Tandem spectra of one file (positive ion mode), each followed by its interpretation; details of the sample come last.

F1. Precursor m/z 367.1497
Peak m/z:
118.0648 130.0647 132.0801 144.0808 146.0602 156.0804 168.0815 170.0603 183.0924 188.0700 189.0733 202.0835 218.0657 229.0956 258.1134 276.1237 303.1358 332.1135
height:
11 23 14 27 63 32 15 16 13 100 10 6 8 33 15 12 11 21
Likely 1-beta-D-Glucopyranosyl-L-tryptophan, NC(Cc1cn(C2OC(CO)C(O)C(O)C2O)c2ccccc12)C(=O)O (C17H22N2O7, [M+H]+). Class: Nucleoside and nucleotide analogues. Confidence 0.71. RT = 77 s.
Structure candidates for C17H22N2O7 [M+H]+, most likely first: 1-beta-D-Glucopyranosyl-L-tryptophan, NC(Cc1cn(C2OC(CO)C(O)C(O)C2O)c2ccccc12)C(=O)O, p=71%; Tryptophan 2-C-mannoside, NC(Cc1c(C2OC(CO)C(O)C(O)C2O)[nH]c2ccccc12)C(=O)O, p=9%; something else, p=20%
Peaks: 118.0648: C8H8N+; 130.0647: C9H8N+ indolylmethyl (quinolinium); 132.0801: C9H10N+; 144.0808: C10H10N+; 146.0602: C9H8NO+; 156.0804: C11H10N+; 170.0603: C11H8NO+; 188.0700: C11H10NO2+; 218.0657: C8H12NO6+

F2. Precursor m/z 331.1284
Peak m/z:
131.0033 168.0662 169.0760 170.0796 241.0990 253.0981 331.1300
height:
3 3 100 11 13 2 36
Precursor loses C6H10O5 to 169.0760. By mass alone: 169.0760 C11H9N2+. RT = 185 s

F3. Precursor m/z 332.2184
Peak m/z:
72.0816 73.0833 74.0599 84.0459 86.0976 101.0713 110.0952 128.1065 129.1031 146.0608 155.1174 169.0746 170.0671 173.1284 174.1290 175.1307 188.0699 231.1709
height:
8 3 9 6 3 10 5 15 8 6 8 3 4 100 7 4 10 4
C15H30N3O5+; most likely C15H29N3O5 as [M+H]+. No structure assigned. Confidence 0.96. RT = 193 s.
Structure candidates for C15H29N3O5 [M+H]+, most likely first: Thr-Val-Ile, CCC(C)C(NC(=O)C(NC(=O)C(N)C(C)O)C(C)C)C(=O)O, p=19%; Thr-Val-Leu, CC(C)CC(NC(=O)C(NC(=O)C(N)C(C)O)C(C)C)C(=O)O, p=17%; something else, p=64%
Peaks: 72.0816: C4H10N+; 74.0599: C3H8NO+; 101.0713: C4H9N2O+; 110.0952: C7H12N+; 128.1065: C7H14NO+; 155.1174: C8H15N2O+; 173.1284: C8H17N2O2+

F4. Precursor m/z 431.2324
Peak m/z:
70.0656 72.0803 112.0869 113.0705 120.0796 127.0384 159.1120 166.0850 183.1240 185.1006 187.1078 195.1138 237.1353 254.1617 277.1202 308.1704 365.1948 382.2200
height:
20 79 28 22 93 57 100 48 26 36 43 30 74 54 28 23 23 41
By mass alone: 159.1120 C7H15N2O2+, 127.0384 C6H7O3+, 113.0705 C5H9N2O+, 112.0869 C5H10N3+, 72.0803 C4H10N+. RT = 201 s

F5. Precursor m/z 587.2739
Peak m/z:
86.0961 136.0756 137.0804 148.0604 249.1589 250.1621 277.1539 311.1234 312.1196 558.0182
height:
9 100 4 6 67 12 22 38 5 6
By mass alone: 148.0604 C5H10NO4+, 136.0756 C8H10NO+, 86.0961 C5H12N+. Often a marker: 136.0756 (tyrosine immonium); isomers are possible. RT = 208 s

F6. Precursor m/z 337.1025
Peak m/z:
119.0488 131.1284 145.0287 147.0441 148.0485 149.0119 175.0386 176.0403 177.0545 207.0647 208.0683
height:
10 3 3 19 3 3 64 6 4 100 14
Formula candidates: C15H17N2O7+, score 0.34. RT = 210 s

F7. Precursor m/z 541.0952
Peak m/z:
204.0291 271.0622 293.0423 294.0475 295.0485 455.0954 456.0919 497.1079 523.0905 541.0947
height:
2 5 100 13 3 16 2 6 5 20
Tentatively Malonylgenistin, O=C(O)CC(=O)OCC1OC(Oc2cc(O)c3c(=O)c(-c4ccc(O)cc4)coc3c2)C(O)C(O)C1O or a related isomer (C24H22O13, [M+Na]+). A better scan would help confirm this. Confidence 0.66. RT = 261 s.
Structure candidates for C24H22O13 [M+Na]+, most likely first: Malonylgenistin, O=C(O)CC(=O)OCC1OC(Oc2cc(O)c3c(=O)c(-c4ccc(O)cc4)coc3c2)C(O)C(O)C1O, p=19%; O=C(O)CC(=O)OCC1OC(Oc2cc(O)c3c(=O)cc(-c4ccc(O)cc4)oc3c2)C(O)C(O)C1O, p=13%; something else, p=68%
Peaks: 293.0423: C15H10NaO5+; 541.0947: C24H22NaO13+ precursor

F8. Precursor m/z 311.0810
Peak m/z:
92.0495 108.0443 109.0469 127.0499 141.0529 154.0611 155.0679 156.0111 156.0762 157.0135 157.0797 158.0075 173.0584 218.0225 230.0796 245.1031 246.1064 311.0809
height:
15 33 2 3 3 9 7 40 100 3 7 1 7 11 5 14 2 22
Likely Sulfadimethoxine, COc1cc(NS(=O)(=O)c2ccc(N)cc2)nc(OC)n1 (C12H14N4O4S, [M+H]+). Class: Benzene and substituted derivatives. Confidence 0.79. RT = 270 s.
Structure candidates for C12H14N4O4S [M+H]+, most likely first: Sulfadimethoxine, COc1cc(NS(=O)(=O)c2ccc(N)cc2)nc(OC)n1, p=79%; sulphamoprine, COc1cc(OC)nc(NS(=O)(=O)c2ccc(N)cc2)n1, p=9%; Sulfadoxine, COc1ncnc(NS(=O)(=O)c2ccc(N)cc2)c1OC, p=5%; something else, p=7%
Peaks: 92.0495: C6H6N+ (piece *c1ccc(N)cc1); 108.0443: C6H6NO+; 154.0611: C6H8N3O2+ (piece *Nc1cc(OC)nc(OC)n1); 156.0111: C6H6NO2S+ (piece *S(=O)(=O)c1ccc(N)cc1); 156.0762: C6H10N3O2+ (piece *Nc1cc(OC)nc(OC)n1); 218.0225: C6H8N3O4S+ (piece *S(=O)(=O)Nc1cc(OC)nc(OC)n1); 245.1031: C12H13N4O2+ (loss of H2O2S); 311.0809: C12H15N4O4S+ precursor

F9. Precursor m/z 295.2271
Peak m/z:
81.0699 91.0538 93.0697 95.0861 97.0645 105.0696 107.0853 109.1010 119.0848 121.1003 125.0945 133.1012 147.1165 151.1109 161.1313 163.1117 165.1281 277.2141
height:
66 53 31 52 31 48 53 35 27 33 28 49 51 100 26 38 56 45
A weak lead: FA 18:3;O, C18H30O3, [M+H]+. Confidence 0.69. RT = 318 s.
Peaks: 81.0699: C6H9+; 91.0538: C7H7+; 93.0697: C7H9+; 95.0861: C7H11+; 97.0645: C6H9O+; 105.0696: C8H9+; 107.0853: C8H11+; 109.1010: C8H13+; 119.0848: C9H11+; 121.1003: C9H13+; 133.1012: C10H13+; 147.1165: C11H15+; 151.1109: C10H15O+; 161.1313: C12H17+; 163.1117: C11H15O+

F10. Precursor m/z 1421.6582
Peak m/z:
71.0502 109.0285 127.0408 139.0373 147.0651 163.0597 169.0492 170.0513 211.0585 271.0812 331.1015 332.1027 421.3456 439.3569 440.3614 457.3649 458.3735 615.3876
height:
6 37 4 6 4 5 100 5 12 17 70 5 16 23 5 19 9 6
By mass alone: 169.0492 C8H9O4+, 163.0597 C6H11O5+, 109.0285 C6H5O2+. RT = 331 s

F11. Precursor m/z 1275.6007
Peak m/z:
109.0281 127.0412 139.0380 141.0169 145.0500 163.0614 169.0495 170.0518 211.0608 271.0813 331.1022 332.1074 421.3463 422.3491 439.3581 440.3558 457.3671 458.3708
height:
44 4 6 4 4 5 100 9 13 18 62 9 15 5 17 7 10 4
[M+H]+ of C61H94O28; probably Soyasaponin Af, CC(=O)OCC1OC(OC2C(O)COC(OC3C(O)C(C)(C)CC4C5=CCC6C7(C)CCC(OC8OC(C(=O)O)C(O)C(O)C8OC8OC(CO)C(O)C(O)C8O)C(C)(CO)C7CCC6(C)C5(C)CCC43C)C2O)C(OC(C)=O)C(OC(C)=O)C1OC(C)=O or a near isomer. Class: Organooxygen compounds. Confidence 0.78. RT = 337 s.
Structure candidates for C61H94O28 [M+H]+, most likely first: Soyasaponin Af, CC(=O)OCC1OC(OC2C(O)COC(OC3C(O)C(C)(C)CC4C5=CCC6C7(C)CCC(OC8OC(C(=O)O)C(O)C(O)C8OC8OC(CO)C(O)C(O)C8O)C(C)(CO)C7CCC6(C)C5(C)CCC43C)C2O)C(OC(C)=O)C(OC(C)=O)C1OC(C)=O, p=78%; something else, p=22%
Peaks: 109.0281: C6H5O2+; 139.0380: C7H7O3+; 169.0495: C8H9O4+; 271.0813: C12H15O7+; 331.1022: C14H19O9+; 421.3463: C30H45O+; 457.3671: C30H49O3+

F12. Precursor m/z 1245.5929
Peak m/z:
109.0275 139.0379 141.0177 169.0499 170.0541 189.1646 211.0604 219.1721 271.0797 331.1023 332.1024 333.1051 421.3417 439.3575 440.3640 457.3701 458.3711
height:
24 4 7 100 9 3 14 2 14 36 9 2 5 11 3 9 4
Tentatively Soyasaponin Ah, CC(=O)OCC1OC(OC2C(O)COC(OC3C(O)C(C)(C)CC4C5=CCC6C7(C)CCC(OC8OC(C(=O)O)C(O)C(O)C8OC8OCC(O)C(O)C8O)C(C)(CO)C7CCC6(C)C5(C)CCC43C)C2O)C(OC(C)=O)C(OC(C)=O)C1OC(C)=O or a related isomer (C60H92O27, [M+H]+). Class: Prenol lipids. Confidence 0.69. RT = 341 s.
Structure candidates for C60H92O27 [M+H]+, most likely first: Soyasaponin Ah, CC(=O)OCC1OC(OC2C(O)COC(OC3C(O)C(C)(C)CC4C5=CCC6C7(C)CCC(OC8OC(C(=O)O)C(O)C(O)C8OC8OCC(O)C(O)C8O)C(C)(CO)C7CCC6(C)C5(C)CCC43C)C2O)C(OC(C)=O)C(OC(C)=O)C1OC(C)=O, p=69%; something else, p=31%
Peaks: 109.0275: C6H5O2+; 141.0177: C6H5O4+; 169.0499: C8H9O4+; 211.0604: C10H11O5+; 271.0797: C12H15O7+; 331.1023: C14H19O9+; 439.3575: C30H47O2+

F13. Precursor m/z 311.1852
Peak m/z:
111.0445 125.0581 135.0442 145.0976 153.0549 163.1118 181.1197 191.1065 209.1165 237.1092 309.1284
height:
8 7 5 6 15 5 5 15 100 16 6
C17H27O5+; most likely C17H26O5 as [M+H]+. No structure assigned. Confidence 0.89. RT = 362 s.
Peaks: 111.0445: C6H7O2+; 135.0442: C8H7O2+; 153.0549: C8H9O3+; 163.1118: C11H15O+; 191.1065: C12H15O2+; 209.1165: C12H17O3+

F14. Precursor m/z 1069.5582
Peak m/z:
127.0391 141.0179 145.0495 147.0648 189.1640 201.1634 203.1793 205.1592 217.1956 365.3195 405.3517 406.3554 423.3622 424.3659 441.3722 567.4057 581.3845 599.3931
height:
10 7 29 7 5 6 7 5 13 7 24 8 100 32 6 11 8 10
[M+H]+ of C54H84O21; probably Soyasaponin bg, CC1=C(O)C(=O)CC(OC2CC(C)(C)CC3C4=CCC5C6(C)CCC(OC7OC(C(=O)O)C(O)C(O)C7OC7OC(CO)C(O)C(O)C7OC7OC(C)C(O)C(O)C7O)C(C)(CO)C6CCC5(C)C4(C)CCC23C)O1 or a near isomer. Confidence 0.72. RT = 368 s.
Structure candidates for C54H84O21 [M+H]+, most likely first: Soyasaponin bg, CC1=C(O)C(=O)CC(OC2CC(C)(C)CC3C4=CCC5C6(C)CCC(OC7OC(C(=O)O)C(O)C(O)C7OC7OC(CO)C(O)C(O)C7OC7OC(C)C(O)C(O)C7O)C(C)(CO)C6CCC5(C)C4(C)CCC23C)O1, p=72%; something else, p=28%
Peaks: 127.0391: C6H7O3+; 141.0179: C6H5O4+; 145.0495: C6H9O4+; 147.0648: C6H11O4+; 189.1640: C14H21+; 201.1634: C15H21+; 203.1793: C15H23+; 205.1592: C14H21O+; 217.1956: C16H25+; 365.3195: C27H41+; 405.3517: C30H45+; 423.3622: C30H47O+; 441.3722: C30H49O2+; 599.3931: C36H55O7+

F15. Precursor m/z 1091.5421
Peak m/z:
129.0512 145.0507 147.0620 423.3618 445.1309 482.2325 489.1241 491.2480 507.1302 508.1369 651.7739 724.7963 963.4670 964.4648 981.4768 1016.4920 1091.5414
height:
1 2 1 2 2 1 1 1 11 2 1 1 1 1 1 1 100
[M+Na]+ of C54H84O21; probably Soyasaponin bg, CC1=C(O)C(=O)CC(OC2CC(C)(C)CC3C4=CCC5C6(C)CCC(OC7OC(C(=O)O)C(O)C(O)C7OC7OC(CO)C(O)C(O)C7OC7OC(C)C(O)C(O)C7O)C(C)(CO)C6CCC5(C)C4(C)CCC23C)O1 or a near isomer. Class: Prenol lipids. Confidence 0.78. RT = 369 s.
Structure candidates for C54H84O21 [M+Na]+, most likely first: Soyasaponin bg, CC1=C(O)C(=O)CC(OC2CC(C)(C)CC3C4=CCC5C6(C)CCC(OC7OC(C(=O)O)C(O)C(O)C7OC7OC(CO)C(O)C(O)C7OC7OC(C)C(O)C(O)C7O)C(C)(CO)C6CCC5(C)C4(C)CCC23C)O1, p=78%; something else, p=22%
Peaks: 129.0512: C4H10NaO3+; 423.3618: C30H47O+; 445.1309: C17H26NaO12+; 491.2480: C23H39O11+; 507.1302: C18H28NaO15+; 508.1369: C27H24O10+•; 1091.5414: C54H84NaO21+ precursor

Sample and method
Source given for the study: food metagenome
Acquired on: maXis
Preparation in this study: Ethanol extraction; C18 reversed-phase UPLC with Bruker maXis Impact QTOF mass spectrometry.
Extract: ethanol
Material: food
Method: C18 RP-UPLC, Bruker maXis Impact QTOF
Project: ONR - Human Diet - QTOF
Keywords: food
